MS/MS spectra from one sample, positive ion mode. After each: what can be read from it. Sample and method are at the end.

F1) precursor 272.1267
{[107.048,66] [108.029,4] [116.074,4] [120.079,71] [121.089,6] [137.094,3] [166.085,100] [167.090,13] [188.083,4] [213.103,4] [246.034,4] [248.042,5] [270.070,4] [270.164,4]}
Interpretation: [M+H]+ of C16H17NO3; a weak lead is 2-[(2-hydroxyphenyl)methylamino]-3-phenylpropanoic acid, O=C(O)C(Cc1ccccc1)NCc1ccccc1O or something close to it. Class: Carboxylic acids and derivatives. Eluted at 2.4 min.
Possible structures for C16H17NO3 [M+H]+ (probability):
0.18 2-[(2-hydroxyphenyl)methylamino]-3-phenylpropanoic acid, O=C(O)C(Cc1ccccc1)NCc1ccccc1O
0.03 2-[(4-hydroxyphenyl)methylamino]-3-phenylpropanoic acid, O=C(O)C(Cc1ccccc1)NCc1ccc(O)cc1
0.79 none of these
Peaks:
107.048 = C7H7O+
120.079 = C8H10N+
166.085 = C9H12NO2+

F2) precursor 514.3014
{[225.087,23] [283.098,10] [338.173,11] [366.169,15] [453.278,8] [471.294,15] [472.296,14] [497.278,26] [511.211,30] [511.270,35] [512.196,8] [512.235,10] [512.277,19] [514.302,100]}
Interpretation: Precursor loses HNCO to 471.294. Eluted at 2.8 min.

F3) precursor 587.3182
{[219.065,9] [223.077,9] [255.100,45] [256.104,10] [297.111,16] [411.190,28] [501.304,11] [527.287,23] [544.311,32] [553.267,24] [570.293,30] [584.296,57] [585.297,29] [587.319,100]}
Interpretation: Precursor loses NH3 to 570.293, HNCO to 544.311. Formula candidates: C29H51N2O6S2+ 0.15. Eluted at 3.0 min.

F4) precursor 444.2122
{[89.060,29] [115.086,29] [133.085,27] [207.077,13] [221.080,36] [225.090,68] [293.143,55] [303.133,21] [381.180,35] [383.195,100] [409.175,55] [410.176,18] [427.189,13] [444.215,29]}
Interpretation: Precursor loses H2O + NH3 to 409.175. Fragments with one fitting formula: 115.086 C5H11N2O+, 89.060 C4H9O2+. Commonly read as 89.060 (polyethylene glycol unit), though other structures fit. Eluted at 2.9 min.

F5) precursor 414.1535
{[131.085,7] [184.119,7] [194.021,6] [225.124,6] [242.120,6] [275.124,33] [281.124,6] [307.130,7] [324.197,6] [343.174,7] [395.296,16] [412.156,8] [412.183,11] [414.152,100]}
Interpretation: Fragments with one fitting formula: 131.085 C10H11+. Eluted at 2.3 min.

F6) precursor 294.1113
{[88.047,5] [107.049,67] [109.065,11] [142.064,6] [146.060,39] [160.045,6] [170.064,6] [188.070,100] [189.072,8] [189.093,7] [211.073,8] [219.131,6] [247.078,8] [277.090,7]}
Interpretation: Fragments with one fitting formula: 109.065 C7H9O+. Eluted at 3.1 min.

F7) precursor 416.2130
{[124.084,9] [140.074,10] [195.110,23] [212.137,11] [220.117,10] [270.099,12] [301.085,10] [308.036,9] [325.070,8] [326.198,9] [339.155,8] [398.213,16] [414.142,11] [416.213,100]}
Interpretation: Unassigned. Eluted at 0.6 min.

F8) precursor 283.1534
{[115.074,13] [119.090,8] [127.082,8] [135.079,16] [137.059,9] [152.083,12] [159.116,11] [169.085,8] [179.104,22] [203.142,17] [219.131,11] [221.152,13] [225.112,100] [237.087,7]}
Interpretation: Tentative composition C15H23O5+. Eluted at 2.9 min.
Peaks:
115.074 = C6H11O2+
135.079 = C9H11O+
137.059 = C8H9O2+
159.116 = C12H15+
169.085 = C9H13O3+
203.142 = C14H19O+
221.152 = C14H21O2+
225.112 = C12H17O4+

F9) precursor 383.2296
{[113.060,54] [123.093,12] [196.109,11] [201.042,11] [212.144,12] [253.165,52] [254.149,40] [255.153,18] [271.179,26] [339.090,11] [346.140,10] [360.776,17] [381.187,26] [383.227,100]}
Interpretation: Unknown. Eluted at 2.0 min.

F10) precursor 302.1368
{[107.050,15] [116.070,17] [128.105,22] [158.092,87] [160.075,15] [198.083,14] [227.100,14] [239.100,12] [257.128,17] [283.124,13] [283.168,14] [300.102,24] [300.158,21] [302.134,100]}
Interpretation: Fragments with one fitting formula: 116.070 C5H10NO2+, 107.050 C7H7O+. Eluted at 0.8 min.

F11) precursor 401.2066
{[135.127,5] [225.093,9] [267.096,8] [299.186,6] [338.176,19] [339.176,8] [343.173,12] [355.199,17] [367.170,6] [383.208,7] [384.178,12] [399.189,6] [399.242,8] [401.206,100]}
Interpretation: Tentative composition C22H29N2O5+. Eluted at 2.7 min.
Peaks:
267.096 = C12H15N2O5+
338.176 = C21H24NO3+
355.199 = C21H27N2O3+
384.178 = C22H26NO5+
401.206 = C22H29N2O5+ (precursor)

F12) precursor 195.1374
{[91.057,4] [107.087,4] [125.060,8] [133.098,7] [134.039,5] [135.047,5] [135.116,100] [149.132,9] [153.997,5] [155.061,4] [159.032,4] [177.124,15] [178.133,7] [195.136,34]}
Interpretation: Likely formula C12H18O2 ([M+H]+, ion C12H19O2+). Eluted at 2.7 min.
Possible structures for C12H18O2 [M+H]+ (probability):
0.23 C=C(C)C1CC=C(C)C(OC(C)=O)C1
0.04 C=C(COC(C)=O)C1CC=C(C)CC1
0.04 2-[(1R)-2-pent-2-enylcyclopent-2-en-1-yl]acetic acid, CCC=CCC1=CCCC1CC(=O)O
0.69 none of these
Peaks:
125.060 = C7H9O2+
135.116 = C10H15+
149.132 = C11H17+
195.136 = C12H19O2+ (precursor)

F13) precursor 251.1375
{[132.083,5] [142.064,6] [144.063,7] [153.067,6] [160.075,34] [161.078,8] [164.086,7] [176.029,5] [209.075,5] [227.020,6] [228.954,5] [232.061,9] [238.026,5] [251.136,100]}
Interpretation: Tentative composition C13H19N2O3+. A better scan would help confirm this. Eluted at 1.1 min.

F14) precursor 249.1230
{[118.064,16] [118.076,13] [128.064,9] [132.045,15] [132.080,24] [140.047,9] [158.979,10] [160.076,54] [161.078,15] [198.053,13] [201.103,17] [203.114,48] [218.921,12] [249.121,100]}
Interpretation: Likely formula C13H16N2O3 ([M+H]+, ion C13H17N2O3+). Eluted at 1.4 min.

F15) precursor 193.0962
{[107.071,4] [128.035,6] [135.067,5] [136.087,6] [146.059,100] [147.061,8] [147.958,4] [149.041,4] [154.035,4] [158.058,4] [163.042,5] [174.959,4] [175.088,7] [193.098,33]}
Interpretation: Likely formula C10H12N2O2 ([M+H]+, ion C10H13N2O2+). Eluted at 0.5 min.
Possible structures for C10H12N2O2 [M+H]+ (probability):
0.08 n'-hydroxymethylnorcotinine, O=C1CCC(c2cccnc2)N1CO
0.05 3-(2-aminoethyl)-3-hydroxy-1H-indol-2-one, NCCC1(O)C(=O)Nc2ccccc21
0.04 Oc1ccc2c(c1)C1(O)CCNC1N2 (in silico)
0.83 none of these
Peaks:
146.059 = C9H8NO+
193.098 = C10H13N2O2+ (precursor)

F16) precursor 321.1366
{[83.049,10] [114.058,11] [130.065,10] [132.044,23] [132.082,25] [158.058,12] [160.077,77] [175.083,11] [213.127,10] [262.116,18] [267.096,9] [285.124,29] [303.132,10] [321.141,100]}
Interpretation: Fragments with one fitting formula: 130.065 C9H8N+. Eluted at 1.4 min.

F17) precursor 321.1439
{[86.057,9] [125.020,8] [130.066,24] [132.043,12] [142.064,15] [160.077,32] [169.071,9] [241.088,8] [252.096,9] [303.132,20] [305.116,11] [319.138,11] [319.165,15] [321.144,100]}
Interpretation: Precursor loses H2O to 303.132. Eluted at 1.1 min.

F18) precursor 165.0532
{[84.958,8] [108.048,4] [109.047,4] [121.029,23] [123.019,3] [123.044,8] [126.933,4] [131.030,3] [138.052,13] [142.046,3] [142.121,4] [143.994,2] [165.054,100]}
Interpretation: Tentative composition C9H9O3+. A better scan would help confirm this. Eluted at 1.0 min.

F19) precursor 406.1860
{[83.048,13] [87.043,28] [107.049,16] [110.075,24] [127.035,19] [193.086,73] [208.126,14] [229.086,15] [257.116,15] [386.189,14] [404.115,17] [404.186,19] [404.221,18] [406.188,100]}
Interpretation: Tentative composition C21H28NO7+. Eluted at 2.1 min.

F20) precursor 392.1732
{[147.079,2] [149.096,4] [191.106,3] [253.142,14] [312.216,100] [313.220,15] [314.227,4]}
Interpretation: Precursor loses SO3 to 312.216. Formula candidates: C17H30NO7S+ 0.21. Eluted at 2.3 min.

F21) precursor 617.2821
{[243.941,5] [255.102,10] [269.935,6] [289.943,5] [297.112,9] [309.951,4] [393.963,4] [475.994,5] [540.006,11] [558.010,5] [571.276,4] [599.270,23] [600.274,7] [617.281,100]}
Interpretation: Precursor loses H2O to 599.270, CH2O2 to 571.276. Eluted at 2.9 min.

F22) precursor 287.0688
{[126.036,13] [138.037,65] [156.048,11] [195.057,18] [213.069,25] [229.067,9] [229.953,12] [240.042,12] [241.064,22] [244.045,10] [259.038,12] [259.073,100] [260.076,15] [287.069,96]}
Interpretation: Precursor loses CO to 259.073, C2H4 to 259.038, CH2O2 to 241.064, C2H2O3 to 213.069. Formula candidates: C11H15N2O5S+ 0.44. Eluted at 0.8 min.

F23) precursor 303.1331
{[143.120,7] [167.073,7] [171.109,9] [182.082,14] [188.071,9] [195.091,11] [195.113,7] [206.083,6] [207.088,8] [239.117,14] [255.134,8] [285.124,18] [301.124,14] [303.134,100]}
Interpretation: Likely formula C16H18N2O4 ([M+H]+, ion C16H19N2O4+). Eluted at 2.4 min.

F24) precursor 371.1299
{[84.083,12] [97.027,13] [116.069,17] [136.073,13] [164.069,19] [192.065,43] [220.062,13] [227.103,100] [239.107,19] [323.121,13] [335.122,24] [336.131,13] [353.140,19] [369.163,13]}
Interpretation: Fragments with one fitting formula: 116.069 C5H10NO2+. Eluted at 0.6 min.

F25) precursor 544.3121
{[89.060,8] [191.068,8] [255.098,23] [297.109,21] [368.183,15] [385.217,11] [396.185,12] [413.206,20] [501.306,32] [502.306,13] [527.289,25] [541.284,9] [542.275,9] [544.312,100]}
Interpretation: Precursor loses HNCO to 501.306. Fragments with one fitting formula: 89.060 C4H9O2+. Commonly read as 89.060 (polyethylene glycol unit), though other structures fit. Eluted at 2.8 min.

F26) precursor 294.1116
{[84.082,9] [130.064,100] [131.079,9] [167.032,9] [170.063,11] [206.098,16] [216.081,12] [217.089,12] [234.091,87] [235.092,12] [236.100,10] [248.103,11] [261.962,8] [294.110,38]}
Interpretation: Tentative composition C18H16NO3+. Eluted at 2.7 min.
Peaks:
130.064 = C9H8N+
216.081 = C16H10N+
234.091 = C16H12NO+
294.110 = C18H16NO3+ (precursor)

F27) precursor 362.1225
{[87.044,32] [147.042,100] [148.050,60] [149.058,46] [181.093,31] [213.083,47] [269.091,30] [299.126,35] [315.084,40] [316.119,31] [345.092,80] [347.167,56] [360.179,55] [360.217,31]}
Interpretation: Fragments with one fitting formula: 87.044 C4H7O2+. Eluted at 2.3 min.

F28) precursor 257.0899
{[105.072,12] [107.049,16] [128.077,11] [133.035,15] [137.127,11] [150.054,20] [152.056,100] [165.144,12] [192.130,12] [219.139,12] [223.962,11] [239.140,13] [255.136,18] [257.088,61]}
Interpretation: No annotation. Eluted at 1.7 min.

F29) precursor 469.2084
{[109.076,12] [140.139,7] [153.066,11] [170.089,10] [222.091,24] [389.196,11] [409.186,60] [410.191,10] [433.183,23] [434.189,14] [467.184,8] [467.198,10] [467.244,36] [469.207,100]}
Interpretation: Precursor loses C2H4O2 to 409.186. Fragments with one fitting formula: 109.076 C6H9N2+. Eluted at 2.6 min.

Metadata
Organism or sample type: Homo sapiens
MS platform: maXis impact HD
Method: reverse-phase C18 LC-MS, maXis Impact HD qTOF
Material: stool (fecal swab)
Extract: 90% ethanol-water
Data set: American Gut Phase 1 - Metabolomics
